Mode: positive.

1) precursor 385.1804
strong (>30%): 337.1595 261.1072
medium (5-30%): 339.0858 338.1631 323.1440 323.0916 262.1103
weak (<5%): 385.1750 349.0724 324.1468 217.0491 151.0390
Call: Ion formula probably C13H26N6NaO6+. Retention time: 204 s.
Chance of each structure for C13H26N6O6 [M+Na]+: COCN(COC)c1nc(N(CO)CO)nc(N(COC)COC)n1 0.32; COCN(CO)c1nc(N(CO)COC)nc(N(COC)COC)n1 0.12; other 0.56
Peak formulas, by exact mass: 337.1595: C12H22N6NaO4+ loss of CH4O2; 323.1440: C11H20N6NaO4+ loss of C2H6O2; 261.1072: C8H15N5O5+•

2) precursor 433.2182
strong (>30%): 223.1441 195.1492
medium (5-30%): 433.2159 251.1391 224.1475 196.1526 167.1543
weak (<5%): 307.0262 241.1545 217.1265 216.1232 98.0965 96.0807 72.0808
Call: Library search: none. Candidate ion formulas, none certain: C19H33N2O9+ (score 0.39, explains 76%). Small ions: 167.1543 C10H19N2+. Retention time: 205 s.

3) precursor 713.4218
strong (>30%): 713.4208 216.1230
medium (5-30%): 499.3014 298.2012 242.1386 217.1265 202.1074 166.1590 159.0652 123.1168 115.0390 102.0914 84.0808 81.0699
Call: Ion formula probably C36H61N2O12+. Retention time: 206 s.
Peak formulas, by exact mass: 713.4208: precursor; 499.3014: C25H43N2O8+; 298.2012: C16H28NO4+; 242.1386: C12H20NO4+; 216.1230: C10H18NO4+; 202.1074: C9H16NO4+; 166.1590: C11H20N+; 159.0652: C7H11O4+; 123.1168: C9H15+; 115.0390: C5H7O3+; 102.0914: C5H12NO+; 84.0808: C5H10N+; 81.0699: C6H9+

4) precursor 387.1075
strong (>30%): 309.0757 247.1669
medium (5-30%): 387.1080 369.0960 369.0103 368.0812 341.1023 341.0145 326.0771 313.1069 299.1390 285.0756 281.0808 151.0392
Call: Ion formula C20H19O8+; adduct and structure open. Retention time: 208 s.
Peak formulas, by exact mass: 387.1080: precursor; 369.0960: C20H17O7+ loss of H2O; 341.1023: C19H17O6+ loss of CH2O2; 313.1069: C18H17O5+ loss of C2H2O3; 309.0757: C18H13O5+ loss of C2H6O3; 285.0756: C16H13O5+; 281.0808: C17H13O4+; 151.0392: C8H7O3+

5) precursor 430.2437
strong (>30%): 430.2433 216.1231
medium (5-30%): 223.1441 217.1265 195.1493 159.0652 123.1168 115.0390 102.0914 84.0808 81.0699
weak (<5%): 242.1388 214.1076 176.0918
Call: [M+H]+ of C21H35NO8, probably COC(=O)CCC(=O)OCCN1C(C)(C)CC(OC(=O)CCC(=O)OC)CC1(C)C. Class: Carboxylic acids and derivatives. Retention time: 208 s.
Chance of each structure for C21H35NO8 [M+H]+: COC(=O)CCC(=O)OCCN1C(C)(C)CC(OC(=O)CCC(=O)OC)CC1(C)C 0.77; other 0.23
Peak formulas, by exact mass: 430.2433: precursor; 242.1388: C12H20NO4+; 216.1231: C10H18NO4+; 176.0918: C7H14NO4+; 159.0652: C7H11O4+ from *CCOC(=O)CCC(=O)OC; 123.1168: C9H15+; 115.0390: C5H7O3+ from *C(=O)CCC(=O)OC; 102.0914: C5H12NO+; 84.0808: C5H10N+ tetrahydropyridinium (piperidine type); 81.0699: C6H9+

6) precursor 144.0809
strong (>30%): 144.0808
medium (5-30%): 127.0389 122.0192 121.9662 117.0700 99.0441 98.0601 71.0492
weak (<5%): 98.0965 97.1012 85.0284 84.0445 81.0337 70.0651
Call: Ion formula C10H10N+; adduct and structure open. A better scan would help confirm this. Retention time: 208 s.

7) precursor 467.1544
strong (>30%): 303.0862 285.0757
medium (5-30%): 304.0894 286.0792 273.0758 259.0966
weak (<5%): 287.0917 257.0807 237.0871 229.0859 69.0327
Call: Ion C22H27O11+, likely [M+H]+ of C22H26O11; structure open. Class: Benzene and substituted derivatives. Retention time: 211 s.
Peak formulas, by exact mass: 303.0862: C16H15O6+; 285.0757: C16H13O5+; 273.0758: C15H13O5+; 259.0966: C15H15O4+; 229.0859: C14H13O3+

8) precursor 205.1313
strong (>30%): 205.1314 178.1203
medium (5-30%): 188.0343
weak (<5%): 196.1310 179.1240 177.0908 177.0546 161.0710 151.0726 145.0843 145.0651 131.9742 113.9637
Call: Ion formula C10H18N2NaO+; adduct and structure open. A better scan would help confirm this. Retention time: 211 s.
Peak formulas, by exact mass: 205.1314: precursor; 178.1203: C9H17NNaO+ loss of HCN

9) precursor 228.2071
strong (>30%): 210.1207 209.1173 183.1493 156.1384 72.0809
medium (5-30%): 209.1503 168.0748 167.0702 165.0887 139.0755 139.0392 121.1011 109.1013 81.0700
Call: Ion formula C12H26N3O+; adduct and structure open. A better scan would help confirm this. Retention time: 211 s.
Peak formulas, by exact mass: 183.1493: C10H19N2O+ loss of C2H7N; 156.1384: C9H18NO+ loss of C3H8N2; 121.1011: C9H13+; 109.1013: C8H13+; 81.0700: C6H9+; 72.0809: C4H10N+

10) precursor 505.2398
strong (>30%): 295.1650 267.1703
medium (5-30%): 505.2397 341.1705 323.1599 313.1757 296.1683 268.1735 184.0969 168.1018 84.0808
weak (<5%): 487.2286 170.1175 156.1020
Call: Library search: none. Candidate ion formulas, none certain: C23H41N2O6S2+ (score 0.78, explains 95%). If right, neutral C23H40N2O6S2, [M+H]+. Under C23H41N2O6S2+: main product ions: 341.1705 C16H25N2O6+, 323.1599 C16H23N2O5+, 313.1757 C15H25N2O5+, 295.1650 C15H23N2O4+, 267.1703 C14H23N2O3+, 184.0969 C9H14NO3+, 168.1018 C9H14NO2+, 84.0808 C5H10N+. Retention time: 213 s.

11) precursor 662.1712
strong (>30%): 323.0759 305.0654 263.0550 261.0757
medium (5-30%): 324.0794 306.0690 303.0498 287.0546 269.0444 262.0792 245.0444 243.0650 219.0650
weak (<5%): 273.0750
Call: Ion C30H32NO16+, likely [2M+NH4]+ of C15H14O8; structure open. This ion alone may not settle the call. Retention time: 213 s.
Peak formulas, by exact mass: 323.0759: C15H15O8+; 305.0654: C15H13O7+; 303.0498: C15H11O7+; 287.0546: C15H11O6+; 269.0444: C15H9O5+; 263.0550: C13H11O6+; 261.0757: C14H13O5+; 245.0444: C13H9O5+; 243.0650: C14H11O4+; 219.0650: C12H11O4+

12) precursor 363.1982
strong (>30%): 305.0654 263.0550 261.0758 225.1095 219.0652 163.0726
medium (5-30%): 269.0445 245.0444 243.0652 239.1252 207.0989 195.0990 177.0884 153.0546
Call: Ion formula probably C13H27N6O6+. A better scan would help confirm this. Retention time: 214 s.

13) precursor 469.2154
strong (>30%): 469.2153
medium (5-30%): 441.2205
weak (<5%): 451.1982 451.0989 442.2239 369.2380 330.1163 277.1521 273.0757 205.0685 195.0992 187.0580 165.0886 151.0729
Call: Ion formula probably C20H34N2NaO9+. Retention time: 214 s.
Peak formulas, by exact mass: 469.2153: precursor; 441.2205: C19H34N2NaO8+ loss of CO; 330.1163: C12H21NNaO8+; 277.1521: C13H22N2NaO3+; 205.0685: C6H14NaO6+; 187.0580: C6H12NaO5+; 151.0729: C7H12NaO2+

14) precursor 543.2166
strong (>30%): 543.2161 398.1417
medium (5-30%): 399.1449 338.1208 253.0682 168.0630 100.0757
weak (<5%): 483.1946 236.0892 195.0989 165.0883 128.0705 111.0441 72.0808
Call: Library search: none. No formula scored well. Small ions: 111.0441 C6H7O2+, 100.0757 C5H10NO+. Retention time: 215 s.

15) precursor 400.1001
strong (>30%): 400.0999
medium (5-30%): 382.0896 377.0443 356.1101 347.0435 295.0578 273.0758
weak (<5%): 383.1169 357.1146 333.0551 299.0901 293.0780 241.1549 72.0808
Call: Ion formula probably C18H19NNaO8+. Retention time: 215 s.
Peak formulas, by exact mass: 400.0999: precursor; 382.0896: C18H17NNaO7+ loss of H2O; 356.1101: C17H19NNaO6+ loss of CO2; 295.0578: C15H12NaO5+; 293.0780: C16H14NaO4+; 273.0758: C15H13O5+; 72.0808: C4H10N+

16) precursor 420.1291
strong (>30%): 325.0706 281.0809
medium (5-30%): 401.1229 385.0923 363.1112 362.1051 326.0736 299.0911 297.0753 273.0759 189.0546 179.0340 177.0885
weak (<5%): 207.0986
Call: Ion C20H22NO9+, likely [M+NH4]+ of C20H18O9; structure open. Retention time: 216 s.
Chance of each structure for C20H18O9 [M+NH4]+: versiconol acetate, CC(=O)OCCC(CO)c1c(O)cc2c(c1O)C(=O)c1c(O)cc(O)cc1C2=O 0.30; CC(=O)OC(c1c(O)cc2c(c1O)C(=O)c1c(O)cc(C)cc1C2=O)C(O)CO 0.30; other 0.40
Peak formulas, by exact mass: 385.0923: C20H17O8+ loss of H2O + NH3; 325.0706: C18H13O6+ loss of C2H9NO3; 299.0911: C17H15O5+; 297.0753: C17H13O5+; 281.0809: C17H13O4+; 273.0759: C15H13O5+; 189.0546: C11H9O3+; 179.0340: C9H7O4+

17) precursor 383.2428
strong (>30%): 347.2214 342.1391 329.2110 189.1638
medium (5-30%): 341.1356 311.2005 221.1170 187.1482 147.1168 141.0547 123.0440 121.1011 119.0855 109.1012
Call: Ion C21H35O6+, likely [M+H]+ of C21H34O6; structure open. Retention time: 217 s.
Peak formulas, by exact mass: 347.2214: C21H31O4+ loss of 2 H2O; 329.2110: C21H29O3+ loss of 3 H2O; 311.2005: C21H27O2+ loss of H8O4; 221.1170: C13H17O3+; 189.1638: C14H21+; 187.1482: C14H19+; 147.1168: C11H15+; 141.0547: C7H9O3+; 123.0440: C7H7O2+; 121.1011: C9H13+; 119.0855: C9H11+; 109.1012: C8H13+

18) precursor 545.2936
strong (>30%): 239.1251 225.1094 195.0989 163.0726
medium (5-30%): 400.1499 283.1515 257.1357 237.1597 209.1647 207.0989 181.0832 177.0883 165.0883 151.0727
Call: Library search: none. No formula scored well. Retention time: 217 s.

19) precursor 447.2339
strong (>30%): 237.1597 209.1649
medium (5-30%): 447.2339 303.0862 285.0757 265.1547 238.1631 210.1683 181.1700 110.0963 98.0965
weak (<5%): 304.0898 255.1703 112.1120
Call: Ion formula probably C20H35N2O9+. This ion alone may not settle the call. Retention time: 217 s.
Peak formulas, by exact mass: 447.2339: precursor; 265.1547: C14H21N2O3+; 237.1597: C13H21N2O2+; 209.1649: C12H21N2O+; 181.1700: C11H21N2+; 110.0963: C7H12N+; 98.0965: C6H12N+

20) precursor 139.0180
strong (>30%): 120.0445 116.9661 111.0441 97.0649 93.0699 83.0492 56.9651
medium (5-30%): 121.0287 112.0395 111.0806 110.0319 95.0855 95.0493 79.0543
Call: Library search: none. No formula scored well. Retention time: 218 s.

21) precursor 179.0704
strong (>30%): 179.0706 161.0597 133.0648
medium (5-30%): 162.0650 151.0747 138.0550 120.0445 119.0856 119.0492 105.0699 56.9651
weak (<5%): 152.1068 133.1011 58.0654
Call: Ion C10H11O3+, likely [M+H]+ of C10H10O3; structure open. Retention time: 219 s.
Peak formulas, by exact mass: 179.0706: precursor; 161.0597: C10H9O2+ loss of H2O; 151.0747: C9H11O2+ loss of CO; 133.0648: C9H9O+ loss of CH2O2; 119.0492: C8H7O+ loss of C2H4O2; 105.0699: C8H9+ loss of C2H2O3

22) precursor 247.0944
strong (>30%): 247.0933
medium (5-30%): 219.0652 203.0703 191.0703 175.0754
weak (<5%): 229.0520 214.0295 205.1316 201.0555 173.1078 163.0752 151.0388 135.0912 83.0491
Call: Ion formula probably C12H16NaO4+. This ion alone may not settle the call. Retention time: 219 s.

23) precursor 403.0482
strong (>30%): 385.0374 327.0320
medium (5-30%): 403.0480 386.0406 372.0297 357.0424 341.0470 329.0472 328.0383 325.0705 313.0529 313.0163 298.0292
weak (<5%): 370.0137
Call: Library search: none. Candidate ion formulas, none certain: C19H15O8S+ (score 0.53, explains 86%); C22H12ClN2O4+ (score 0.33, explains 82%). Under C19H15O8S+: fragment formulas: 385.0374 C19H13O7S+, 357.0424 C18H13O6S+, 341.0470 C18H13O5S+, 329.0472 C17H13O5S+, 327.0320 C17H11O5S+, 325.0705 C18H13O6+, 313.0529 C17H13O4S+, 313.0163 C16H9O5S+. Losses from the precursor: H2O to 385.0374, CH2O2 to 357.0424. Retention time: 220 s.

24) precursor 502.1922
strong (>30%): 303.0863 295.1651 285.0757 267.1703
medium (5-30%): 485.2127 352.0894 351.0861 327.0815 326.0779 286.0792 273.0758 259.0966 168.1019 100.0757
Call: Ion formula probably C22H32NO12+. This ion alone may not settle the call. Retention time: 220 s.

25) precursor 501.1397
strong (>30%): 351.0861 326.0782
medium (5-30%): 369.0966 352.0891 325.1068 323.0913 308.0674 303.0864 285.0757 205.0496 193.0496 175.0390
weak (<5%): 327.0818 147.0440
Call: Ion C25H25O11+, likely [M+H]+ of C25H24O11; structure open. Retention time: 222 s.
Peak formulas, by exact mass: 369.0966: C20H17O7+; 351.0861: C20H15O6+; 326.0782: C18H14O6+•; 325.1068: C19H17O5+; 323.0913: C19H15O5+; 303.0864: C16H15O6+; 285.0757: C16H13O5+; 205.0496: C11H9O4+; 193.0496: C10H9O4+; 175.0390: C10H7O3+; 147.0440: C9H7O2+

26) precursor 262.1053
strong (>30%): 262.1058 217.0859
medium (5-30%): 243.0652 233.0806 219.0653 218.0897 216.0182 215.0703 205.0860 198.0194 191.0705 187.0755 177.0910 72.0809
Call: Ion formula probably C12H17NNaO4+. A better scan would help confirm this. Retention time: 223 s.

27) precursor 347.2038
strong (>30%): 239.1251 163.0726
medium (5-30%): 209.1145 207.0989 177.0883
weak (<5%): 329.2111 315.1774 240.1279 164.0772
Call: [M+H]+ of C13H26N6O5; best candidate, uncertain: COCNc1nc(N(COC)COC)nc(N(COC)COC)n1. Class: Triazines. Retention time: 224 s.
Chance of each structure for C13H26N6O5 [M+H]+: COCNc1nc(N(COC)COC)nc(N(COC)COC)n1 0.69; other 0.31
Peak formulas, by exact mass: 177.0883: C7H9N6+; 163.0726: C6H7N6+

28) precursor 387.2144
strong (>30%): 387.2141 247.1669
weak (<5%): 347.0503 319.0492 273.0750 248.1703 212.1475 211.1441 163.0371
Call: Ion C21H32NaO5+, likely [M+Na]+ of C21H32O5; structure open. A better scan would help confirm this. Retention time: 224 s.
Peak formulas, by exact mass: 387.2141: precursor; 247.1669: C14H24NaO2+

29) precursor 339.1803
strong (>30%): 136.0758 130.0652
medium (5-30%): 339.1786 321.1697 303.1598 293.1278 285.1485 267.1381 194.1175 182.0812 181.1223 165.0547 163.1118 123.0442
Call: Ion formula probably C18H27O6+. Much of the strong signal is not assigned to this ion. Retention time: 226 s.

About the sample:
Source: Alternaria
Instrument: Q Exactive
Study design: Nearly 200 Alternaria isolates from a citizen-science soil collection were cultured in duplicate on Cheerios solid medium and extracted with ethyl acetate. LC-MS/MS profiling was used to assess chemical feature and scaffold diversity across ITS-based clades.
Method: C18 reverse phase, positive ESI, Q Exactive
Time: 3 weeks
Material: fungal culture extract
Extract: ethyl acetate
Study: Chemical and Genetic Fungal Diversity
MassIVE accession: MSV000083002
